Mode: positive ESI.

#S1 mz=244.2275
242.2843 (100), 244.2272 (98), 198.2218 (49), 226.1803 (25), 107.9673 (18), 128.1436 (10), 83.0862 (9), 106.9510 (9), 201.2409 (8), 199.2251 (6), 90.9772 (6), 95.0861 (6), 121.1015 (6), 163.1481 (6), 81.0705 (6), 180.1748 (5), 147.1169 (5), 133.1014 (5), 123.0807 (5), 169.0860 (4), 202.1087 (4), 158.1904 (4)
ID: Tentative composition C14H30NO2+. Eluted at 13.7 min.

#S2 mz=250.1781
250.1777 (100, C13H25NNaO2+ (precursor)), 124.0872 (19), 193.0837 (18), 125.0904 (14), 95.0861 (10, C7H11+), 123.0807 (10, C8H11O+), 161.0962 (9), 109.1016 (9, C8H13+), 227.0221 (8), 121.1014 (7, C9H13+), 226.0430 (7), 81.0705 (7, C6H9+), 248.2370 (7), 133.1013 (6, C10H13+), 229.0017 (6), 107.0860 (5, C8H11+), 67.0549 (5, C5H7+), 137.0962 (5, C9H13O+), 119.0858 (5, C9H11+), 135.1169 (5, C10H15+), 93.0704 (5, C7H9+), 123.1170 (5, C9H15+)
ID: Ion formula C13H25NNaO2+; adduct and structure open. Another ion of the same compound would help confirm this. Eluted at 13.7 min.

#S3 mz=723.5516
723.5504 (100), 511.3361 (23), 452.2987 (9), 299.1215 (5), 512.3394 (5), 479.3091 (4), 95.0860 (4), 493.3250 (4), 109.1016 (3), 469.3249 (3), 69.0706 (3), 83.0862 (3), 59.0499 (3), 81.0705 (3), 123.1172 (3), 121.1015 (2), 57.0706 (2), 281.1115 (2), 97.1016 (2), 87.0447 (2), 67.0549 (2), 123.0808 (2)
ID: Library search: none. Formula: undetermined. Low-mass fragments fit 123.1172 C9H15+, 121.1015 C9H13+, 109.1016 C8H13+, 97.1016 C7H13+, 95.0860 C7H11+, 87.0447 C4H7O2+, 83.0862 C6H11+, 81.0705 C6H9+, 69.0706 C5H9+, 67.0549 C5H7+, 59.0499 C3H7O+, 57.0706 C4H9+. Eluted at 13.7 min.

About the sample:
Listed for the study as a whole: Synechococcus, environmental samples
Acquired on: Q Exactive HF-X
Preparation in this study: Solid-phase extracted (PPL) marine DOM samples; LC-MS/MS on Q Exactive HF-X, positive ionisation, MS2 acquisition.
Study design: Interlaboratory comparison of LC-MS analysis of marine dissolved organic matter and algal extracts. Runs are replicate injections of DOM samples and blanks from one lab in positive mode.
Sample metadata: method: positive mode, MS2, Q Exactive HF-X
Dataset: DOM Interlab-LCMS 2021 - lab 18
Repository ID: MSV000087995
